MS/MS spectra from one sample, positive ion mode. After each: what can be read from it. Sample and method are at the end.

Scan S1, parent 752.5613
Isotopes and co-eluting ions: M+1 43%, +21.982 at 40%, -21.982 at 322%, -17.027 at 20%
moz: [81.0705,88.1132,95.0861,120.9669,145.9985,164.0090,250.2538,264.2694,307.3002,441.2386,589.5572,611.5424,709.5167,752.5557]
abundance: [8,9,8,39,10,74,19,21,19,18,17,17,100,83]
Losses from the precursor: C2H8NO4P to 611.5424. Fragments with one fitting formula: 95.0861 C7H11+, 88.1132 C5H14N+, 81.0705 C6H9+. No confident formula. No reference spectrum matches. Retention 12.3 min. Energy setting: 25.

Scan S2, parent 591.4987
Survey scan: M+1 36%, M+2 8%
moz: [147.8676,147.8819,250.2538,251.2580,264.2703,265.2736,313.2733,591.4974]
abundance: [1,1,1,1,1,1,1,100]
The ion is C35H68NaO5+. Another ion of the same compound would help confirm this. Retention 12.3 min. Energy setting: 25.

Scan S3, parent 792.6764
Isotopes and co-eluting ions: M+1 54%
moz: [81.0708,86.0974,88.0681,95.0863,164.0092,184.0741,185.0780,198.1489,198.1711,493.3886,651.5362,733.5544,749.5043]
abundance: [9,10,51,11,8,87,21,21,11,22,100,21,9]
Fragments with one fitting formula: 95.0863 C7H11+, 86.0974 C5H12N+, 81.0708 C6H9+. No confident formula. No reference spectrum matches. Retention 12.3 min. Energy setting: 25.

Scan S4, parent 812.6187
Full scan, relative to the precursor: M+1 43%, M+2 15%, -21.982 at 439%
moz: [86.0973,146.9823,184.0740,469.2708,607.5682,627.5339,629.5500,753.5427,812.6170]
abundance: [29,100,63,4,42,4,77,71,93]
Tentatively the lipid PC 36:0 (C44H88NO8P, [M+Na]+). Retention 12.4 min. Energy setting: 25.
Fragment ions: 86.0973: C5H12N+ | 146.9823: C2H5NaO4P+ | 469.2708: C23H43NaO6P+ | 812.6170: precursor

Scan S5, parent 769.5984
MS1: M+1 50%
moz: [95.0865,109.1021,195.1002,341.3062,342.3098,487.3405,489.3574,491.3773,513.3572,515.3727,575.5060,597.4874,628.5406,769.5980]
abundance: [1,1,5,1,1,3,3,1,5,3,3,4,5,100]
Best ion formula, uncertain: C46H82NaO7+. A better scan would help confirm this. Retention 12.3 min. Energy setting: 25.
Fragment ions: 95.0865: C7H11+ | 109.1021: C8H13+ | 195.1002: C9H16NaO3+ | 489.3574: C28H50NaO5+ | 491.3773: C30H51O5+ | 513.3572: C30H50NaO5+ | 515.3727: C30H52NaO5+ | 769.5980: precursor

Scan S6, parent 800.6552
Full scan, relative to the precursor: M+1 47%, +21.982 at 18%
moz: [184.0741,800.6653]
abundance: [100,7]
Likely the lipid PC O-38:2 (C46H90NO7P, [M+H]+). Retention 12.3 min. Energy setting: 25.
Fragment ions: 184.0741: C5H15NO4P+ | 800.6653: precursor

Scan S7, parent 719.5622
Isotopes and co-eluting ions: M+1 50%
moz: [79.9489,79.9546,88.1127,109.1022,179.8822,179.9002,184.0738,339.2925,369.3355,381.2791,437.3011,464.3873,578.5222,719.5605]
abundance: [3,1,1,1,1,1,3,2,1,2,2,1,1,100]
Fragments with one fitting formula: 109.1022 C8H13+, 88.1127 C5H14N+. No confident formula. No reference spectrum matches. Retention 12.3 min. Energy setting: 25.

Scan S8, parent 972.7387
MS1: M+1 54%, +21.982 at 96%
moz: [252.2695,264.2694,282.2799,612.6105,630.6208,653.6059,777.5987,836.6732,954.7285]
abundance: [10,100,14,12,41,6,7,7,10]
The ion is C54H102NO13+. Retention 12.4 min. Energy setting: 25.

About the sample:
Acquired on: Thermo Q Exactive Plus Orbitrap
Study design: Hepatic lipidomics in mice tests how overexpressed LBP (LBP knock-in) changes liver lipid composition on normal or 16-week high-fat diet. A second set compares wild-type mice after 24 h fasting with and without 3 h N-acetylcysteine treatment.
This injection: run type: pooled QC; method: positive mode, reversed phase C18; material: Liver; chromatography: Reversed phase; ACQUITY UPLC CSH C18 (100 x 2.1mm,1.7um)
Data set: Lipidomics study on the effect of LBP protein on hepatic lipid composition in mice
